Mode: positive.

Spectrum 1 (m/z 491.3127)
+++ 33-100%: 74.0970 / 491.3157 [C30H44NaO4+ (precursor)]
++ 8-33%: 173.1324
+ 0-8%: 57.0706 [C4H9+] / 60.0451 / 67.0549 / 69.0705 [C5H9+] / 75.1002 / 81.0704 [C6H9+] / 83.0861 [C6H11+] / 93.0703 [C7H9+] / 95.0860 [C7H11+] / 105.0702 [C8H9+] / 107.0858 [C8H11+] / 109.1014 [C8H13+] / 119.0856 [C9H11+] / 121.1014 / 123.1169 / 131.0853 / 133.1012 / 135.1167 / 145.1011 / 147.0801 / 147.1169 / 149.0962 / 157.1007 / 159.1167 / 161.1325 [C12H17+] / 187.1115 / 187.1486 [C14H19+] / 191.1792 / 197.1328 [C15H17+] / 211.1485 [C16H19+] / 253.1947 [C19H25+] / 321.1824 [C20H26NaO2+] / 341.3604
What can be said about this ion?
Ion C30H44NaO4+, likely [M+Na]+ of C30H44O4; structure open. Observed at 9.8 min.
Structure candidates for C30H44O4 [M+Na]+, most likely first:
- 3-oxoglycyrrhetinic acid, CC1(C(=O)O)CCC2(C)CCC3(C)C(=CC(=O)C4C5(C)CCC(=O)C(C)(C)C5CCC43C)C2C1 0.05
- CC(C)C1=C2OC(C)(C)C3CC4C(C)C(O)CC5(CCC6C(C)(C)CCCC67CC45C23O7)C1=O 0.05
- not listed 0.90

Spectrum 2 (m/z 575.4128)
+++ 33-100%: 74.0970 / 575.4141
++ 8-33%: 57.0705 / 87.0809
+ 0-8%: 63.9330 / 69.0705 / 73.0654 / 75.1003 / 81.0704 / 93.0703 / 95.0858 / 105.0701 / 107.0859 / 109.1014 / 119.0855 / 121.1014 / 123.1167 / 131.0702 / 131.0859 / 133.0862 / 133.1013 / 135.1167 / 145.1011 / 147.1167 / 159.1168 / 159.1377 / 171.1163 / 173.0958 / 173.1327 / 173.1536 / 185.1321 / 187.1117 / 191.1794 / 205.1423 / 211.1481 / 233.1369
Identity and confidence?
Best ion formula, uncertain: C29H60NaO9+. Another ion of the same compound would help confirm this. Observed at 9.8 min.

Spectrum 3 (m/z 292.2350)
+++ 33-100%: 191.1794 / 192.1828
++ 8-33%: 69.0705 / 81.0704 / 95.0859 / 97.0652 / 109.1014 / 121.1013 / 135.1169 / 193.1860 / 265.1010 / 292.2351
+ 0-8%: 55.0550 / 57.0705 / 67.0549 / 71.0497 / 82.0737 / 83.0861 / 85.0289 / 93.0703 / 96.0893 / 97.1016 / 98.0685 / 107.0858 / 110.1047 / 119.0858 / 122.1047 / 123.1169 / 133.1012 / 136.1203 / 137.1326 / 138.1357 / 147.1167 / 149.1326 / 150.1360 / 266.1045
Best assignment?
Composition C19H31O2+; not identified further. The selected precursor is its M+1 isotope peak. Observed at 9.8 min.

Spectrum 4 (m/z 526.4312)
+++ 33-100%: 89.0601 / 133.0859
++ 8-33%: 74.0970 / 177.1120
+ 0-8%: 57.0705 [C4H9+] / 71.0861 / 73.0653 / 81.0704 / 87.0445 / 90.0634 / 95.0858 / 105.0338 [C7H5O+] / 107.0862 / 109.1015 / 121.1012 / 130.0861 / 134.0892 / 135.1170 / 173.1318 / 178.1154 / 239.1490 / 283.1747 / 327.2009 / 328.2031
What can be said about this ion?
Best ion formula, uncertain: C27H60NO8+. Likely class: Organooxygen compounds. Observed at 9.8 min.

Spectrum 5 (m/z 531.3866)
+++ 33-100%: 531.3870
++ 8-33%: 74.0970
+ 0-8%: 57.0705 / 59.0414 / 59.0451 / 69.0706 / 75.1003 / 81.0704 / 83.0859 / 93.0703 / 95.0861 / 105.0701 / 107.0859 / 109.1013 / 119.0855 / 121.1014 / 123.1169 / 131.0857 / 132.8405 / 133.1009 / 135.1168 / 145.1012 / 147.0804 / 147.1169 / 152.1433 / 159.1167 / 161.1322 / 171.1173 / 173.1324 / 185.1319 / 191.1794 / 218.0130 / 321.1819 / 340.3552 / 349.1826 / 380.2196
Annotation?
Composition C27H56NaO8+; not identified further. Another ion of the same compound would help confirm this. Observed at 9.8 min.

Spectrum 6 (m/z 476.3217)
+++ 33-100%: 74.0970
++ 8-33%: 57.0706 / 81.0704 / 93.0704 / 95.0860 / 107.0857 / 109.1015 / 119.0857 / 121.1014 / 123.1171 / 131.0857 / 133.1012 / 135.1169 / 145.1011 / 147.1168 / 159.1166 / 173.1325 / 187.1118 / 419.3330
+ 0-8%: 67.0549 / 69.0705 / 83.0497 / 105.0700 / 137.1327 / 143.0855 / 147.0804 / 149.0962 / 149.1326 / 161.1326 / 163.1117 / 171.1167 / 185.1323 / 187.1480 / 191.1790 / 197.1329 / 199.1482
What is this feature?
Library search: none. Candidate ion formulas, none certain: C24H46NO8+ (score 0.74, explains 87%). Assuming C24H46NO8+: fragment formulas: 199.1482 C15H19+, 197.1329 C15H17+, 191.1790 C14H23+, 187.1480 C14H19+, 187.1118 C13H15O+, 185.1323 C14H17+, 171.1167 C13H15+, 163.1117 C11H15O+, 161.1326 C12H17+, 149.1326 C11H17+, 149.0962 C10H13O+, 147.0804 C10H11O+, 143.0855 C11H11+, 137.1327 C10H17+, 119.0857 C9H11+, 109.1015 C8H13+, 107.0857 C8H11+, 105.0700 C8H9+, 95.0860 C7H11+, 93.0704 C7H9+, 83.0497 C5H7O+, 81.0704 C6H9+, 69.0705 C5H9+, 67.0549 C5H7+, 57.0706 C4H9+. Observed at 9.8 min.

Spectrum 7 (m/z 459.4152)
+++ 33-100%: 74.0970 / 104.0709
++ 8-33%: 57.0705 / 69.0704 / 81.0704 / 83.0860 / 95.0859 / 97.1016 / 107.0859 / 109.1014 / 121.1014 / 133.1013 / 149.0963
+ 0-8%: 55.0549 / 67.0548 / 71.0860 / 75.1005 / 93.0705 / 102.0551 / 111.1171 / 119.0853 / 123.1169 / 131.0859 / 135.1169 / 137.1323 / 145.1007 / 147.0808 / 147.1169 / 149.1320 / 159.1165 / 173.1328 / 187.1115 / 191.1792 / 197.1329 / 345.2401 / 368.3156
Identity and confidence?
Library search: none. Candidate ion formulas, none certain: C26H55N2O4+ (score 0.27, explains 87%). Small ions: 149.0963 C10H13O+, 119.0853 C9H11+, 111.1171 C8H15+, 109.1014 C8H13+, 107.0859 C8H11+, 104.0709 C4H10NO2+, 102.0551 C4H8NO2+, 97.1016 C7H13+, 95.0859 C7H11+, 93.0705 C7H9+, 83.0860 C6H11+, 81.0704 C6H9+, 74.0970 C4H12N+, 69.0704 C5H9+. Observed at 9.8 min.

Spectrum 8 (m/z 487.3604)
+++ 33-100%: 487.3594 [C25H52NaO7+ (precursor)]
++ 8-33%: 74.0970
+ 0-8%: 57.0706 [C4H9+] / 67.0549 [C5H7+] / 69.0705 [C5H9+] / 81.0704 [C6H9+] / 85.0653 [C5H9O+] / 93.0702 [C7H9+] / 95.0859 [C7H11+] / 97.0652 [C6H9O+] / 105.0702 [C8H9+] / 107.0859 [C8H11+] / 109.1014 [C8H13+] / 119.0857 [C9H11+] / 121.1013 / 123.1170 / 125.0963 [C8H13O+] / 131.0859 / 133.1012 / 135.1169 / 137.1325 [C10H17+] / 145.1012 / 147.1168 / 149.1326 [C11H17+] / 159.1167 / 161.1325 [C12H17+] / 163.1481 [C12H19+] / 173.1325 / 175.1483 [C13H19+] / 177.1271 [C12H17O+] / 185.1325 [C14H17+] / 187.1481 [C14H19+] / 201.1637 [C15H21+] / 219.1736 / 305.1559 / 340.3565
What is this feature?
Ion C25H52NaO7+, likely [M+Na]+ of C25H52O7; structure open. Likely class: Organooxygen compounds. Another ion of the same compound would help confirm this. Observed at 9.8 min.

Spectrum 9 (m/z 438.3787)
+++ 33-100%: 89.0601 / 133.0859
++ 8-33%: 74.0970 / 81.0704 [C6H9+] / 95.0859 [C7H11+] / 107.0858 [C8H11+] / 109.1014 [C8H13+] / 121.1013 / 135.1168 / 239.1487 [C10H23O6+]
+ 0-8%: 57.0705 [C4H9+] / 69.0705 [C5H9+] / 71.0861 / 83.0860 / 90.0634 / 93.0703 [C7H9+] / 105.0702 [C8H9+] / 119.0856 [C9H11+] / 123.1169 / 133.1010 / 134.0894 / 137.1325 / 145.1010 / 147.1167 / 149.1324 / 151.0966 [C6H15O4+] / 153.1273 / 159.1169 / 161.1324 [C12H17+] / 163.1481 / 173.1324 / 175.1481 / 177.1120 / 187.1116 / 187.1477 / 195.1223
What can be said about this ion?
Ion C23H52NO6+, likely [M+NH4]+ of C23H48O6; structure open. A better scan would help confirm this. Observed at 9.9 min.
Structure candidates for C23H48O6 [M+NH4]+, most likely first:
- 2-[2-[2-[2-(2-tridecoxyethoxy)ethoxy]ethoxy]ethoxy]ethanol, CCCCCCCCCCCCCOCCOCCOCCOCCOCCO 0.15
- CCCCCCCCCCCC(C)OCCOCCOCCOCCOCCO (in silico) 0.11
- not listed 0.74

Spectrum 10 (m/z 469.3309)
+++ 33-100%: 74.0970 / 81.0704 [C6H9+] / 93.0703 [C7H9+] / 95.0859 [C7H11+] / 107.0858 [C8H11+] / 109.1014 [C8H13+] / 119.0857 [C9H11+] / 121.1013 / 123.1169 / 133.1011 / 135.1168 / 147.1167 / 159.1167 / 161.1323 [C12H17+] / 173.1324 / 437.3424
++ 8-33%: 67.0548 [C5H7+] / 69.0704 [C5H9+] / 105.0701 [C8H9+] / 131.0854 / 145.1010 / 149.0962 [C10H13O+] / 149.1324 [C11H17+] / 153.1273 [C10H17O+] / 163.1479 [C12H19+] / 171.1166 [C13H15+] / 175.1481 [C13H19+] / 185.1324 [C14H17+] / 187.1480 [C14H19+] / 189.1636 [C14H21+] / 205.1586 [C14H21O+] / 217.1589 [C15H21O+] / 229.1586 [C16H21O+] / 233.1537 [C15H21O2+] / 451.3183 / 469.3359 [C30H45O4+ (precursor)]
What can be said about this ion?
Ion C30H45O4+, likely [M+H]+ of C30H44O4; structure open. Likely class: Prenol lipids. Observed at 9.9 min.

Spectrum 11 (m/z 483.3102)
+++ 33-100%: 74.0970 / 81.0704 [C6H9+] / 89.0601 / 93.0703 [C7H9+] / 95.0859 [C7H11+] / 107.0858 [C8H11+] / 109.1014 [C8H13+] / 119.0856 [C9H11+] / 121.1013 / 133.1003 / 135.1168 / 147.1168 / 149.0960 [C10H13O+] / 173.1324 / 187.1116 [C13H15O+] / 337.1768 / 483.3117 [C30H43O5+ (precursor)]
++ 8-33%: 57.0706 [C4H9+] / 69.0705 [C5H9+] / 105.0701 [C8H9+] / 123.1168 / 131.0855 / 145.1012 / 149.1321 [C11H17+] / 151.1117 [C10H15O+] / 159.1167 / 161.1324 [C12H17+] / 163.1117 [C11H15O+] / 171.1165 [C13H15+] / 175.1482 [C13H19+] / 185.1324 [C14H17+] / 187.1479 [C14H19+] / 271.2041 / 285.1853 [C19H25O2+] / 299.1999 / 439.3201 [C29H43O3+ (loss of CO2)]
Annotation?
Best ion formula, uncertain: C30H43O5+. This spectrum alone may not be enough to confirm it. Observed at 9.9 min.

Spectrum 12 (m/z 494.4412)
+++ 33-100%: 74.0970
++ 8-33%: 57.0706 [C4H9+] / 81.0704 [C6H9+] / 95.0859 [C7H11+] / 109.1014 [C8H13+] / 121.1014 / 133.1011 / 187.1118
+ 0-8%: 60.0451 / 67.0549 / 69.0705 [C5H9+] / 75.1003 / 83.0860 / 89.0602 / 93.0704 [C7H9+] / 105.0701 / 107.0858 [C8H11+] / 119.0856 [C9H11+] / 123.1170 / 131.0854 / 135.1168 / 137.1327 / 145.1012 / 147.1167 / 149.0961 [C10H13O+] / 149.1325 / 159.1168 / 161.1321 / 163.1119 / 171.1167 / 173.1325 / 185.1328 / 197.1326 / 211.1483 / 253.1966 / 267.2128
What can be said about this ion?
Best ion formula, uncertain: C27H60NO6+. A better scan would help confirm this. Observed at 9.9 min.

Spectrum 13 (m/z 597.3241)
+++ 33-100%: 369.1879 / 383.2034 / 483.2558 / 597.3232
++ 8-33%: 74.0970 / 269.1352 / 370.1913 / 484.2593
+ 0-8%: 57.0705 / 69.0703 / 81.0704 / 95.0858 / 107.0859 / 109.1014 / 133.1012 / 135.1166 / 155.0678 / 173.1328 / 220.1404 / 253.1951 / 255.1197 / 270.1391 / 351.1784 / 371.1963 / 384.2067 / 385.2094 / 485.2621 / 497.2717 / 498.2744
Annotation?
Best ion formula, uncertain: C29H50NaO11+. Observed at 9.9 min.

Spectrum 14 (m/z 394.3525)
+++ 33-100%: 89.0601 / 133.0861 / 195.1225 [C8H19O5+]
++ 8-33%: 57.0705 [C4H9+] / 60.0450 / 69.0705 [C5H9+] / 74.0969 / 81.0703 [C6H9+] / 83.0860 [C6H11+] / 93.0703 [C7H9+] / 95.0858 [C7H11+] / 107.0857 [C8H11+] / 109.1013 [C8H13+] / 121.1012 / 133.1012 / 135.1168
+ 0-8%: 55.0548 [C4H7+] / 67.0548 [C5H7+] / 71.0861 [C5H11+] / 79.0548 [C6H7+] / 90.0633 / 97.1014 [C7H13+] / 105.0701 [C8H9+] / 107.0705 [C4H11O3+] / 119.0857 [C9H11+] / 123.1169 / 145.1010 / 147.1167 / 149.0959 / 151.0966 [C6H15O4+] / 159.1166 / 161.0958 / 173.1324 / 177.1124 / 187.1113 / 196.1260
What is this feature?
Composition C21H48NO5+; not identified further. Likely class: Organooxygen compounds. A better scan would help confirm this. Observed at 9.9 min.

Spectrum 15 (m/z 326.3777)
+++ 33-100%: 326.3776 [C22H48N+ (precursor)]
++ 8-33%: 186.2215 [C12H28N+]
+ 0-8%: 57.0705 [C4H9+] / 58.0658 [C3H8N+] / 69.0704 [C5H9+] / 71.0861 [C5H11+] / 81.0704 / 85.1017 [C6H13+] / 93.0703 / 95.0859 / 107.0856 / 109.1014 / 119.0858 / 121.1015 / 133.1011 / 135.1164 / 145.1009 / 147.0803 / 147.1167 / 159.0802 / 159.1166 / 173.1323 / 184.2059 [C12H26N+] / 185.0963 / 187.1116 / 187.1467 / 187.2249 / 213.1276 / 227.1433 / 269.1895 / 283.1693 / 310.1745
What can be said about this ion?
[M]+ of C22H48N; probably Didecyl-dimethylammonium, CCCCCCCCCC[N+](C)(C)CCCCCCCCCC or a near isomer. Likely class: Organonitrogen compounds. Observed at 9.9 min.
Structure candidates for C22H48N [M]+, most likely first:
- Didecyl-dimethylammonium, CCCCCCCCCC[N+](C)(C)CCCCCCCCCC 0.88
- not listed 0.12

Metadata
Source given for the study: environmental samples
Instrument: Q Exactive HF
Preparation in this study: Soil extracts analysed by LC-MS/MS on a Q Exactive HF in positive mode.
Material: forest soil
Method: positive mode LC-MS/MS, Q Exactive HF
Setting: forest
Data set: Tuebingen Forest Soil Meta-Metabolome
